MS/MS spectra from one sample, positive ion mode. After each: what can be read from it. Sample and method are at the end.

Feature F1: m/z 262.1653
strong (>30%): 70.0655 [C4H8N+ (C8H16O5 lost)] 86.0966 [C5H12N+ (C7H12O5 lost)] 245.1400
medium (5-30%): 128.0707 [C6H10NO2+ (C6H14O3 lost)] 150.0586 197.1287 227.1291
weak (<5%): 81.0701 110.0714 121.0650 [C8H9O+ (C4H15NO4 lost)] 130.0500 135.0807 144.0809 [C10H10N+ (C2H14O5 lost)] 169.1336 185.1075 202.0864 245.0923 246.0762
C12H24NO5+; most likely C12H23NO5 as [M+H]+. No structure assigned. This scan alone may not settle the call. Retention time: 1.3 min.
Possible structures for C12H23NO5 [M+H]+ (probability): CC(C)CC(NC(=O)C(O)C(C)(C)CO)C(=O)O, p=0.11; CCC(C)C(NC(=O)C(O)C(C)(C)CO)C(=O)O (in silico), p=0.04; other, p=0.85

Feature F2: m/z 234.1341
strong (>30%): 90.0551 [C3H8NO2+ (C7H12O3 lost)] 147.0443 234.1339 [precursor]
medium (5-30%): 70.0656 [C4H8N+ (C6H12O5 lost)] 72.0812 [C4H10N+ (C6H10O5 lost)] 84.0810 [C5H10N+ (C5H10O5 lost)] 89.1076 109.0650 [C7H9O+ (C3H11NO4 lost)] 135.0805 [C9H11O+ (CH9NO4 lost)] 138.0916 [C8H12NO+ (C2H8O4 lost)] 153.0912 [C9H13O2+ (CH7NO3 lost)] 155.0705 [C8H11O3+ (C2H9NO2 lost)] 181.0859 [C10H13O3+ (2 H2O + NH3 lost)] 198.1127 [C10H16NO3+ (2 H2O lost)] 199.0968 [C10H15O4+ (H2O + NH3 lost)] 216.1236 [C10H18NO4+ (H2O lost)] 217.1075 [C10H17O5+ (NH3 lost)] 218.1184
C10H20NO5+; most likely C10H19NO5 as [M+H]+. No structure assigned. Retention time: 1.3 min.
Possible structures for C10H19NO5 [M+H]+ (probability): CC(O)C(C)(C)C(O)C(=O)NCCC(=O)O, p=0.26; other, p=0.74

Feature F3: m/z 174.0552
strong (>30%): 146.0603 [C9H8NO+ (CO lost)] 174.0552 [precursor]
medium (5-30%): 86.0061 93.0700 95.0857 114.0916 128.0167 147.0634 156.1022
weak (<5%): 67.0547 71.0495 87.0443 95.0605 97.0649 111.0807 129.0910 132.0116 139.0756
[M+H]+ of C10H7NO2; best candidate, uncertain: 2-quinolinecarboxylic acid, O=C(O)c1ccc2ccccc2n1. Retention time: 1.2 min.
Possible structures for C10H7NO2 [M+H]+ (probability): 2-quinolinecarboxylic acid, O=C(O)c1ccc2ccccc2n1, p=0.64; other, p=0.36

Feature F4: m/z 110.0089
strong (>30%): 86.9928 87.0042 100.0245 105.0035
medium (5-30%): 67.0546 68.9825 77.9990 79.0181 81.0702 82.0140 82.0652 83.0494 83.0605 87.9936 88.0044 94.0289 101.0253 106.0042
Probably not a sample metabolite as such: magnesium adduct ion, MgC3H4NO2+. Retention time: 1.2 min.

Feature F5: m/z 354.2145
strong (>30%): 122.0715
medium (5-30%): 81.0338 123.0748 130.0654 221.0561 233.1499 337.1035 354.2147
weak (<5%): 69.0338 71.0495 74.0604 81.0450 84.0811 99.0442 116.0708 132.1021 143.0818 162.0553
Fragments with one fitting formula: 130.0654 C9H8N+, 122.0715 C6H8N3+, 81.0338 C5H5O+. Retention time: 1.3 min.

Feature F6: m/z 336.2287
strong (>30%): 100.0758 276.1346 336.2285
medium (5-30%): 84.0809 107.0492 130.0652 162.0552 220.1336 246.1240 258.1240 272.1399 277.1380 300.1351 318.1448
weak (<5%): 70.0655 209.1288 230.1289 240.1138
C18H30N3O3+; most likely C18H29N3O3 as [M+H]+. No structure assigned. Retention time: 1.3 min.

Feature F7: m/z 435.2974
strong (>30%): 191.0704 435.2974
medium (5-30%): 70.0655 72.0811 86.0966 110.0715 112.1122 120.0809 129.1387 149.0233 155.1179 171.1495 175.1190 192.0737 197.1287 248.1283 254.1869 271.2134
Fragments with one fitting formula: 171.1495 C9H19N2O+, 155.1179 C8H15N2O+, 149.0233 C8H5O3+, 129.1387 C7H17N2+, 120.0809 C8H10N+, 112.1122 C7H14N+, 110.0715 C5H8N3+, 86.0966 C5H12N+, 72.0811 C4H10N+, 70.0655 C4H8N+. Possible markers: 70.0655 (proline immonium). Candidate ion formulas, none certain: C23H39N4O4+ (score 0.30, explains 86%). Retention time: 1.3 min.

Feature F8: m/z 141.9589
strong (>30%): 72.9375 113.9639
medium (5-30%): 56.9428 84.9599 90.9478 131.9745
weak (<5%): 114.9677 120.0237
Likely inorganic or metal-containing ion. Retention time: 1.3 min.

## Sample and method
Sample origin: Mus musculus
Mass spectrometer: Q Exactive
Study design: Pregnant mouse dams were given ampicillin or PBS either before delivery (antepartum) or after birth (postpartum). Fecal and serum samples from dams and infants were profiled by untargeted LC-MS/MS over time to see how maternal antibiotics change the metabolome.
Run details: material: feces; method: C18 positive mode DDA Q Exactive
Title: Maternal Infant Mouse Antibiotics
MassIVE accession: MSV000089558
